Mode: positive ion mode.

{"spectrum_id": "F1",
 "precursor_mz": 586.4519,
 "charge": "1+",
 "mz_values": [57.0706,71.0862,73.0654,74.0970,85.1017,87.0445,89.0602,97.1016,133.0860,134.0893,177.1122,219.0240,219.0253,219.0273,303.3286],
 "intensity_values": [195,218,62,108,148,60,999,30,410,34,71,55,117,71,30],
 "ann": ["C4H9+","C5H11+","C4H9O+","","C6H13+","C4H7O2+","C4H9O2+","","C6H13O3+","","C8H17O4+","","","",""]}
ID: [M+NH4]+ of C29H60O10; a weak lead is CCCCCCCCCCCOCCOCCOCCOCCOCCOCCOCCOCCOCCO or something close to it. Class: Organooxygen compounds. (p = 0.51). Observed at 32.5 min.
Ranked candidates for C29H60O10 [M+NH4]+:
CCCCCCCCCCCOCCOCCOCCOCCOCCOCCOCCOCCOCCO, p=51%
something else, p=49%

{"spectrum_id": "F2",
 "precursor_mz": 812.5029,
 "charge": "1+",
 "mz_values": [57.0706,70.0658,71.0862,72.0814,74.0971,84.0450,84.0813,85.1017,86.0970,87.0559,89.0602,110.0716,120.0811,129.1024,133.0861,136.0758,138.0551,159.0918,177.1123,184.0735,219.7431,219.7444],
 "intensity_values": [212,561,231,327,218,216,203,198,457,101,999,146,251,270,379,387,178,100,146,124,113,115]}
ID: By mass alone: 159.0918 C10H11N2+, 138.0551 C7H8NO2+, 136.0758 C8H10NO+, 133.0861 C6H13O3+, 120.0811 C8H10N+, 110.0716 C5H8N3+, 89.0602 C4H9O2+. Commonly read as 136.0758 (tyrosine immonium), 133.0861 (polyethylene glycol unit), 120.0811 (phenylalanine immonium), though other structures fit. Observed at 32.1 min.

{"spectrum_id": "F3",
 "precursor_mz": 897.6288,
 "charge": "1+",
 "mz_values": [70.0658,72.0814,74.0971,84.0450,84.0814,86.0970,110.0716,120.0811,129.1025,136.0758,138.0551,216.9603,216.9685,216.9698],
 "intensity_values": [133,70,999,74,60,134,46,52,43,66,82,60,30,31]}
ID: By mass alone: 138.0551 C7H8NO2+, 136.0758 C8H10NO+, 120.0811 C8H10N+. Observed at 31.9 min.

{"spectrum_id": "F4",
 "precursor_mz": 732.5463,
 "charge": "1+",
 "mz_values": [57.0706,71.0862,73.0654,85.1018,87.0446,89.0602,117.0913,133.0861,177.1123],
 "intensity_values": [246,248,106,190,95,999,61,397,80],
 "ann": ["C4H9+","C5H11+","C4H9O+","C6H13+","C4H7O2+","C4H9O2+","C6H13O2+","C6H13O3+","C8H17O4+"]}
ID: Ion C36H78NO13+, likely [M+NH4]+ of C36H74O13; structure open. Class: Organooxygen compounds. (p = 0.91). Observed at 32.0 min.
Ranked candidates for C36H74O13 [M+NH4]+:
CCCCCCCCCCCCOCCOCCOCCOCCOCCOCCOCCOCCOCCOCCOCCOCCO, p=30%
something else, p=70%

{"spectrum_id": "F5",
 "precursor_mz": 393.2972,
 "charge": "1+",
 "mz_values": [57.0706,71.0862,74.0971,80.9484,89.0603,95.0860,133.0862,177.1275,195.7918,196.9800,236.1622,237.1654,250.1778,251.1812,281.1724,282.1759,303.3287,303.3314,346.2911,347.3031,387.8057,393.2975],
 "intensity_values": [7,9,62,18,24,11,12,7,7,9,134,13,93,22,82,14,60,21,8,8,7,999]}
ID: Tentative composition C22H42NaO4+. The call may need more than this one scan. Observed at 32.2 min.

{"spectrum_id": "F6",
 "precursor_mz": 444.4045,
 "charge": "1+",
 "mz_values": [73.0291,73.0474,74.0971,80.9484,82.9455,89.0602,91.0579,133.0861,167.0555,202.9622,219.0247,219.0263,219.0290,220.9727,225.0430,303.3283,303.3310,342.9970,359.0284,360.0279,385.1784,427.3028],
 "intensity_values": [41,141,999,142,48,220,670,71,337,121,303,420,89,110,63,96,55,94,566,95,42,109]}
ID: By mass alone: 133.0861 C6H13O3+, 89.0602 C4H9O2+. Commonly read as 89.0602 (polyethylene glycol unit), though other structures fit. Observed at 32.7 min.

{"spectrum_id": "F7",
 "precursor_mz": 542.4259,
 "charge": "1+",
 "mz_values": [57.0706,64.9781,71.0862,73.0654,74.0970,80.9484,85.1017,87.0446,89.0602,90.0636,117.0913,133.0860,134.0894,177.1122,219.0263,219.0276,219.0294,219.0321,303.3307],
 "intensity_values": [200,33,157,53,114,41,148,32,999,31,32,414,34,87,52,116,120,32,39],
 "ann": ["C4H9+","","C5H11+","C4H9O+","","","C6H13+","","C4H9O2+","","","C6H13O3+","","C8H17O4+","","","","",""]}
ID: [M+NH4]+ of C27H56O9; a weak lead is CCCCCCCCCCCOCCOCCOCCOCCOCCOCCOCCOCCO or something close to it. Class: Organooxygen compounds. (p = 0.57). Observed at 32.5 min.
Ranked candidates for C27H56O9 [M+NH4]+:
CCCCCCCCCCCOCCOCCOCCOCCOCCOCCOCCOCCO, p=57%
something else, p=43%

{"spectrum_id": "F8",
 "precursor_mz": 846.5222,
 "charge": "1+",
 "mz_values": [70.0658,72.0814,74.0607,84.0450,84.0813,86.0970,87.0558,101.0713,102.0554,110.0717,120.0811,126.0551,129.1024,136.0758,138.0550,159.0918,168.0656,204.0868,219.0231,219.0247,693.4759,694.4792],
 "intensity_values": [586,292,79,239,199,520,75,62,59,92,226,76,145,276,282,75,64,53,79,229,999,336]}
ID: By mass alone: 168.0656 C8H10NO3+, 159.0918 C10H11N2+, 138.0550 C7H8NO2+, 136.0758 C8H10NO+, 126.0551 C6H8NO2+, 120.0811 C8H10N+, 110.0717 C5H8N3+, 102.0554 C4H8NO2+, 101.0713 C4H9N2O+, 87.0558 C3H7N2O+. Commonly read as 136.0758 (tyrosine immonium), 120.0811 (phenylalanine immonium), though other structures fit. Observed at 32.3 min.

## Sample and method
Source: Vipera
Mass spectrometer: Q Exactive HF
Preparation in this study: Venom samples analysed native or reduced with TCEP; top-down LC-MS/MS on Q Exactive HF.
Material: venom
Treatment: reduced with TCEP
Project: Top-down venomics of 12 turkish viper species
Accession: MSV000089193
